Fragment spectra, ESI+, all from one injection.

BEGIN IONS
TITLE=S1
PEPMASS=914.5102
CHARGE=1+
70.0655 100 C4H8N+
98.0601 74 C5H8NO+
126.0551 67 C6H8NO2+
129.1023 44 C6H13N2O+
195.1130 32 C10H15N2O2+
283.1767 29 C13H23N4O3+
380.2292 27
244.1293 25 C10H18N3O4+
186.1239 22 C8H16N3O2+
167.1183 17 C9H15N2O+
147.0765 11 C5H11N2O3+
477.2825 5
155.0817 5 C7H11N2O2+
84.0809 4 C5H10N+
252.1347 4 C12H18N3O3+
151.1231 2
END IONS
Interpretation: Best ion formula, uncertain: C43H68N11O11+. tR 0.5 min.

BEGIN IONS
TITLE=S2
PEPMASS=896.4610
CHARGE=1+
70.0655 100 C4H8N+
127.0867 69 C6H11N2O+
155.0816 52 C7H11N2O2+
244.1297 25
542.2683 13
497.2451 8
212.1394 6 C10H18N3O2+
115.0869 5 C5H11N2O+
147.0759 5 C5H11N2O3+
226.1187 5 C10H16N3O3+
128.0903 4
101.0708 4
658.8851 4
186.0876 4
177.1527 4
373.2957 4
331.1614 4
269.1635 4
84.0443 4
136.1140 3
END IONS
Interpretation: Likely formula C40H63N11O11 ([M+Na]+, ion C40H63N11NaO11+). Likely class: Polypeptides. This ion alone may not settle the call. tR 0.5 min.

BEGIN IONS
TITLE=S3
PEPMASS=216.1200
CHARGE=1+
216.1230 100 C10H18NO4+ precursor
72.0811 92 C4H10N+ (C6H8O4 lost)
84.0809 54 C5H10N+ (C5H8O4 lost)
70.0654 54 C4H8N+ (C6H10O4 lost)
101.0598 35 C5H9O2+ (C5H9NO2 lost)
198.1121 30 C10H16NO3+ (H2O lost)
145.0971 30
116.0706 24 C5H10NO2+ (C5H8O2 lost)
158.0810 21 C7H12NO3+ (C3H6O lost)
81.0337 21 C5H5O+ (C5H13NO3 lost)
129.1023 21
100.0757 21 C5H10NO+ (C5H8O3 lost)
112.0758 20 C6H10NO+ (C4H8O3 lost)
199.1439 20
98.0601 16 C5H8NO+ (C5H10O3 lost)
55.0547 13 C4H7+ (C6H11NO4 lost)
200.1276 13
60.0448 11 C2H6NO+ (C8H12O3 lost)
128.0708 11 C6H10NO2+ (C4H8O2 lost)
130.0863 10 C6H12NO2+ (C4H6O2 lost)
180.1018 10 C10H14NO2+ (2 H2O lost)
84.0446 9 C4H6NO+ (C6H12O3 lost)
115.0870 9
182.1171 9
83.0493 8 C5H7O+ (C5H11NO3 lost)
157.0971 8
154.0861 8 C8H12NO2+ (C2H6O2 lost)
172.0965 7 C8H14NO3+ (C2H4O lost)
END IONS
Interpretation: Likely formula C10H17NO4 ([M+H]+, ion C10H18NO4+). tR 0.3 min.

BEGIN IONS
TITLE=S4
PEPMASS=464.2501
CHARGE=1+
70.0654 100 C4H8N+
270.1446 94 C12H20N3O4+ (C10H14N2O2 lost)
173.0921 88 C7H13N2O3+
126.0550 69 C6H8NO2+
98.0601 53 C5H8NO+
464.2501 36 C22H34N5O6+ precursor
367.1976 30 C17H27N4O5+ (C5H7NO lost)
195.1128 30 C10H15N2O2+
167.1179 13 C9H15N2O+
127.0864 7 C6H11N2O+
271.1471 5
155.0819 5 C7H11N2O2+
343.1400 3
368.2010 3
84.0445 3
174.0953 3
84.0808 2
71.0689 2
151.1234 2
END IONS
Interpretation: Likely O=C(O)CNC(=O)C1CCCN1C(=O)C1CCCN1C(=O)C1CCCN1C(=O)C1CCCN1 or a close isomer (C22H33N5O6, [M+H]+). Likely class: Polypeptides. tR 0.4 min.
Ranked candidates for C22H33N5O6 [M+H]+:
O=C(O)CNC(=O)C1CCCN1C(=O)C1CCCN1C(=O)C1CCCN1C(=O)C1CCCN1 0.74
other 0.26

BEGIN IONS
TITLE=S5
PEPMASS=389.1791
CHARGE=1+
389.1798 100 C17H26N4NaO5+ precursor
292.1266 40 C12H19N3NaO4+ (C5H7NO lost)
70.0655 31 C4H8N+
195.0740 25 C7H12N2NaO3+ (C10H14N2O2 lost)
138.0527 5 C5H9NNaO2+
129.1022 5 C6H13N2O+
98.0601 4 C5H8NO+
127.0867 4 C6H11N2O+
84.0445 4 C4H6NO+
84.0809 3 C5H10N+
126.0550 2 C6H8NO2+
293.1299 2
235.1050 2 C10H16N2NaO3+ (C7H10N2O2 lost)
195.1131 2 C10H15N2O2+ (C7H11N2NaO3 lost)
110.0711 2 C5H8N3+
155.0816 2 C7H11N2O2+
177.0634 2 C7H10N2NaO2+
244.1289 2
147.0761 1
116.0704 1
341.1833 1
71.0689 1
END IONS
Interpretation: [M+Na]+ of C17H26N4O5; a weak lead is NCC(=O)N1CCCC1C(=O)N1CCCC1C(=O)N1CCCC1C(=O)O or something close to it. Likely class: Polypeptides. tR 0.4 min.
Ranked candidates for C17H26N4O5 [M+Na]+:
NCC(=O)N1CCCC1C(=O)N1CCCC1C(=O)N1CCCC1C(=O)O 0.53
other 0.47

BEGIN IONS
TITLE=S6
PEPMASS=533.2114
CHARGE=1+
533.2122 100 C25H30N6NaO6+ precursor
70.0654 18 C4H8N+
405.1539 17 C20H22N4NaO4+ (C5H8N2O2 lost)
110.0714 12 C5H8N3+
516.1819 7
488.1908 6 C24H27N5NaO5+ (CH3NO lost)
129.1023 5 C6H13N2O+
127.0864 5 C6H11N2O+
155.0815 5 C7H11N2O2+
147.0765 3 C5H11N2O3+
84.0808 3 C5H10N+
84.0445 2 C4H6NO+
115.0866 2 C5H11N2O+
252.1454 2 C11H18N5O2+
226.1199 1 C13H17NNaO+
472.1862 1
130.0497 1 C5H8NO3+
308.1014 1 C15H15N3NaO3+
60.0449 1 C2H6NO+
126.0550 1 C6H8NO2+
305.0665 1 C16H9N4O3+
234.1662 1
324.9441 1
87.1172 1 C6H15+
60.0233 1
END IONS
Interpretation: Best ion formula, uncertain: C25H30N6NaO6+. A better scan would help confirm this. tR 0.4 min.

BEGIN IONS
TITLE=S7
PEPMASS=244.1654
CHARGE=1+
84.0809 100 C5H10N+ (C6H12N2O3 lost)
70.0654 71 C4H8N+ (C7H14N2O3 lost)
147.0764 24 C5H11N2O3+ (C6H11N lost)
244.1658 23 C11H22N3O3+ precursor
129.1022 15 C6H13N2O+ (C5H9NO2 lost)
116.0706 14 C5H10NO2+ (C6H12N2O lost)
101.1073 12 C5H13N2+ (C6H9NO3 lost)
130.0499 11 C5H8NO3+ (C6H14N2 lost)
147.1128 10 C6H15N2O2+ (C5H7NO lost)
227.1023 6
227.1383 6 C11H19N2O3+ (NH3 lost)
84.0445 6 C4H6NO+ (C7H16N2O2 lost)
226.1547 6 C11H20N3O2+ (H2O lost)
209.1284 5 C11H17N2O2+ (H2O + NH3 lost)
226.1225 3
130.0863 3
112.0757 3
134.0447 3
85.0842 2
72.0810 2
END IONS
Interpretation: [M+H]+ of C11H21N3O3; a weak lead is Lysylproline, NCCCCC(N)C(=O)N1CCCC1C(=O)O or something close to it. tR 0.3 min.
Ranked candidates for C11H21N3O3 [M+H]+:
Lysylproline, NCCCCC(N)C(=O)N1CCCC1C(=O)O 0.63
other 0.37

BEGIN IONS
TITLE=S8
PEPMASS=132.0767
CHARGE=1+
90.0550 100 C3H8NO2+ (CH2N2 lost)
132.0767 57 C4H10N3O2+ precursor
114.0914 23
86.0965 18
72.0811 13
70.0654 5
85.0841 5
90.9032 5
87.0553 4
72.0446 4
72.9374 3
115.0946 3
114.0663 3
86.0601 3
85.0478 2
91.0583 2
84.0809 2
END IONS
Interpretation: Tentatively Creatine, CN(CC(=O)O)C(=N)N (C4H9N3O2, [M+H]+). A better scan would help confirm this. tR 0.3 min.
Ranked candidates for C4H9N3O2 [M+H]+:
Creatine, CN(CC(=O)O)C(=N)N 0.67
2-carbamimidamidopropanoic acid, CC(NC(=N)N)C(=O)O 0.04
other 0.29

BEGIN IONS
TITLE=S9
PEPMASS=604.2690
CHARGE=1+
604.2708 100 C25H39N7NaO9+ precursor
70.0654 64 C4H8N+
507.2196 21
332.1582 15
127.0866 15 C6H11N2O+
138.0521 14
126.0554 8 C6H8NO2+
389.1821 7
410.1623 7
155.0812 7 C7H11N2O2+
84.0445 6 C4H6NO+
235.1049 6 C10H16N2NaO3+
210.0858 5
386.8473 4
179.0423 4 C6H8N2NaO3+
248.7699 4
110.0709 4 C5H8N3+
157.8980 3
END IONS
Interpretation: Likely formula C25H39N7O9 ([M+Na]+, ion C25H39N7NaO9+). Likely class: Polypeptides. This ion alone may not settle the call. tR 0.5 min.

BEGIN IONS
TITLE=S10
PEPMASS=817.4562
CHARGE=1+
70.0655 100 C4H8N+
98.0601 75 C5H8NO+
126.0550 71 C6H8NO2+
129.1023 62 C6H13N2O+
244.1293 33 C10H18N3O4+
283.1763 33
186.1237 28 C8H16N3O2+
380.2298 24
195.1129 23 C10H15N2O2+
167.1180 15 C9H15N2O+
147.0766 14 C5H11N2O3+
84.0811 5 C5H10N+
155.0816 5 C7H11N2O2+
252.1349 4 C12H18N3O3+
227.1019 4 C10H15N2O4+
151.1226 3
623.3485 3
293.1621 3
130.0499 3
477.2823 2
127.0586 2
165.0663 2
284.1791 2
269.1611 2
END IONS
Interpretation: Likely formula C38H60N10O10 ([M+H]+, ion C38H61N10O10+). Likely class: Polypeptides. tR 0.4 min.

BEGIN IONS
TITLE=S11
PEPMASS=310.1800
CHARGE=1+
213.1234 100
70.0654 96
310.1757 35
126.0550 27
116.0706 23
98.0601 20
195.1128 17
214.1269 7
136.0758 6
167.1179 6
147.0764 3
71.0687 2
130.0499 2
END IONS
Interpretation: By mass alone: 136.0758 C8H10NO+, 126.0550 C6H8NO2+, 116.0706 C5H10NO2+, 98.0601 C5H8NO+, 70.0654 C4H8N+. No formula scored well. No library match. tR 0.4 min.

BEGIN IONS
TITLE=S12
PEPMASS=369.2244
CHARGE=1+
369.2246 100 C16H29N6O4+ precursor
70.0654 64 C4H8N+
213.1234 43 C10H17N2O3+ (C6H12N4O lost)
157.1085 34 C6H13N4O+
112.0869 32 C5H10N3+
254.1611 24 C11H20N5O2+ (C5H9NO2 lost)
116.0706 14 C5H10NO2+
195.1129 11 C10H15N2O2+ (C6H14N4O2 lost)
352.1969 11 C16H26N5O4+ (NH3 lost)
351.2141 9 C16H27N6O3+ (H2O lost)
209.1398 8 C10H17N4O+ (C6H12N2O3 lost)
272.1715 8 C11H22N5O3+ (C5H7NO lost)
98.0600 7 C5H8NO+
126.0550 7 C6H8NO2+
237.1347 6 C11H17N4O2+ (C5H12N2O2 lost)
140.0819 5 C6H10N3O+
333.2029 5 C16H25N6O2+ (2 H2O lost)
167.1181 5 C9H15N2O+
310.1756 5 C15H24N3O4+ (CH5N3 lost)
175.1187 4 C6H15N4O2+ (C10H14N2O2 lost)
255.1429 4
115.0865 4 C5H11N2O+
60.0560 3
194.1288 3 C10H16N3O+ (C6H13N3O3 lost)
248.1764 3 C14H22N3O+ (C2H7N3O3 lost)
307.2228 2
214.1266 2
151.1229 2
END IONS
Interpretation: Likely H-arg-pro-pro-oh sulfate salt, NC(N)=NCCCC(N)C(=O)N1CCCC1C(=O)N1CCCC1C(=O)O or a close isomer (C16H28N6O4, [M+H]+). Likely class: Polypeptides. tR 0.3 min.
Ranked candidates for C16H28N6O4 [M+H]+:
H-arg-pro-pro-oh sulfate salt, NC(N)=NCCCC(N)C(=O)N1CCCC1C(=O)N1CCCC1C(=O)O 0.76
other 0.24

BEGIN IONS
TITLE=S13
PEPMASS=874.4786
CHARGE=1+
155.0815 100 C7H11N2O2+
127.0866 72 C6H11N2O+
70.0654 66 C4H8N+
252.1341 23 C12H18N3O3+
129.1022 22 C6H13N2O+
126.0550 18 C6H8NO2+
380.2293 18
98.0601 15 C5H8NO+
283.1762 14
244.1291 12 C10H18N3O4+
195.1128 10 C10H15N2O2+
186.1236 10 C8H16N3O2+
349.1871 10
167.1180 8 C9H15N2O+
477.2821 5
147.0763 5 C5H11N2O3+
224.1395 5 C11H18N3O2+
156.0858 3
234.1234 3
84.0808 2
177.1022 2
END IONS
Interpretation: Likely formula C40H63N11O11 ([M+H]+, ion C40H64N11O11+). tR 0.5 min.
Ranked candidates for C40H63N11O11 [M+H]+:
NCCCCC(NC(=O)CNC(=O)C1CCCN1C(=O)C1CCCN1C(=O)C1CCCN1C(=O)C1CCCN1C(=O)CN)C(=O)N1CCCC1C(=O)NC(CCC(N)=O)C(=O)O (in silico) 0.14
other 0.86

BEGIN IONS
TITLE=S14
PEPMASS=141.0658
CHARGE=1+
123.0553 100 C6H7N2O+ (H2O lost)
141.0656 25 C6H9N2O2+ precursor
81.0449 24 C4H5N2+ (C2H4O2 lost)
95.0604 17 C5H7N2+ (CH2O2 lost)
123.0915 12
113.9637 6
72.9374 6
97.0284 6 C5H5O2+ (CH4N2 lost)
70.0655 6 C4H8N+ (C2HNO2 lost)
112.0758 4
124.0395 4 C6H6NO2+ (NH3 lost)
84.0809 4
56.9652 4
124.0589 4
112.0392 3
90.9477 3
96.0443 3
131.9742 3
82.0653 3
98.9843 2
124.0870 2
56.9427 2
99.0918 2
END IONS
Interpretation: Tentatively imidazole propionate, O=C(O)CCc1c[nH]cn1 (C6H8N2O2, [M+H]+). tR 0.3 min.
Ranked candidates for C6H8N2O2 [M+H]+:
imidazole propionate, O=C(O)CCc1c[nH]cn1 0.67
2-(2-methylimidazol-2-yl)acetic acid, CC1(CC(=O)O)N=CC=N1 0.16
2-(1,2-dihydropyrazin-2-yl)acetic acid, O=C(O)CC1C=NC=CN1 0.08
2-(1,2-dihydropyrimidin-2-yl)acetic acid, O=C(O)CC1N=CC=CN1 0.05
other 0.04

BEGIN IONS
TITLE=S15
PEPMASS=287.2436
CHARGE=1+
100.0757 100 C5H10NO+ (C9H21N3O lost)
171.1492 92 C9H19N2O+ (C5H12N2O lost)
287.2438 19 C14H31N4O2+ precursor
72.0811 8 C4H10N+
269.2335 4 C14H29N4O+ (H2O lost)
96.9219 4
172.1530 4
99.0918 3
199.1443 2
101.0787 2
84.0809 2
END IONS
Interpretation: Likely N1,N12-Diacetylspermine, CC(=O)NCCCNCCCCNCCCNC(C)=O (C14H30N4O2, [M+H]+). Likely class: Carboximidic acids and derivatives. tR 0.3 min.
Ranked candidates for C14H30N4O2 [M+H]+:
N1,N12-Diacetylspermine, CC(=O)NCCCNCCCCNCCCNC(C)=O 0.73
other 0.27

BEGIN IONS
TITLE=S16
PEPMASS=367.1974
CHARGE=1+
127.0866 100 C6H11N2O+
70.0654 82 C4H8N+
155.0815 75 C7H11N2O2+
213.1233 53 C10H17N2O3+ (C7H10N2O2 lost)
252.1341 16 C12H18N3O3+ (C5H9NO2 lost)
173.0921 9 C7H13N2O3+ (C10H14N2O2 lost)
367.1978 9 C17H27N4O5+ precursor
270.1447 9 C12H20N3O4+ (C5H7NO lost)
116.0706 9 C5H10NO2+
126.0549 7 C6H8NO2+
98.0601 6 C5H8NO+
195.1128 4
128.0901 3
224.1392 2
214.1270 2
156.0854 2
END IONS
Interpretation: [M+H]+ of C17H26N4O5; a weak lead is NCC(=O)N1CCCC1C(=O)N1CCCC1C(=O)N1CCCC1C(=O)O or something close to it. Likely class: Polypeptides. tR 0.4 min.
Ranked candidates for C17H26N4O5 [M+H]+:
NCC(=O)N1CCCC1C(=O)N1CCCC1C(=O)N1CCCC1C(=O)O 0.65
other 0.35

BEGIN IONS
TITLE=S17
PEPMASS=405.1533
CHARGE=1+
405.1534 100 C17H26KN4O5+ precursor
70.0654 18 C4H8N+
308.0999 12 C12H19KN3O4+ (C5H7NO lost)
129.1021 7 C6H13N2O+
84.0810 5 C5H10N+
84.0445 3 C4H6NO+
127.0864 2 C6H11N2O+
110.0712 2 C5H8N3+
71.0687 1
244.1289 1 C10H18N3O4+ (C7H8KNO lost)
72.0810 1 C4H10N+
226.1192 1 C10H16N3O3+ (C7H10KNO2 lost)
155.0808 1 C7H11N2O2+
101.0708 1
98.0602 1
212.1399 1
126.0547 1
147.0763 1
130.0502 1
254.0804 1
91.9113 1
END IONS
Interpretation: Best ion formula, uncertain: C17H26KN4O5+. tR 0.4 min.

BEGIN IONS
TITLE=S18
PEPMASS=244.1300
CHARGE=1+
70.0655 100 C4H8N+ (C6H10N2O4 lost)
147.0765 46 C5H11N2O3+ (C5H7NO lost)
84.0809 35 C5H10N+ (C5H8N2O4 lost)
244.1298 29 C10H18N3O4+ precursor
130.0500 19 C5H8NO3+ (C5H10N2O lost)
227.1023 7 C10H15N2O4+ (NH3 lost)
129.1021 7 C6H13N2O+ (C4H5NO3 lost)
110.0713 5 C5H8N3+ (C5H10O4 lost)
84.0445 5 C4H6NO+ (C6H12N2O3 lost)
228.1238 5
116.0705 5 C5H10NO2+ (C5H8N2O2 lost)
101.1073 4 C5H13N2+ (C5H5NO4 lost)
147.1128 3
72.0809 3
227.1372 3
115.0866 2
END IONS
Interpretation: Likely Pro-Gln, NC(=O)CCC(NC(=O)C1CCCN1)C(=O)O or a close isomer (C10H17N3O4, [M+H]+). Likely class: Carboxylic acids and derivatives. tR 0.4 min.
Ranked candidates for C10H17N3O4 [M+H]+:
Pro-Gln, NC(=O)CCC(NC(=O)C1CCCN1)C(=O)O 0.80
other 0.20

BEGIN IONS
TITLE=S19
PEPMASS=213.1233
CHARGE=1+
70.0654 100 C4H8N+ (C6H9NO3 lost)
213.1233 29 C10H17N2O3+ precursor
116.0705 27 C5H10NO2+ (C5H7NO lost)
71.0686 2
END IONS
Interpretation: Likely Pro-Pro, O=C(O)C1CCCN1C(=O)C1CCCN1 or a close isomer (C10H16N2O3, [M+H]+). tR 0.3 min.
Ranked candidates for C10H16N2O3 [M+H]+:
Pro-Pro, O=C(O)C1CCCN1C(=O)C1CCCN1 0.74
other 0.26

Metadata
Source: Homo sapiens
MS platform: Q Exactive
Sample metadata: material: saliva; time: waking; extract: 80% methanol
Title: SEED - Saliva Dataset
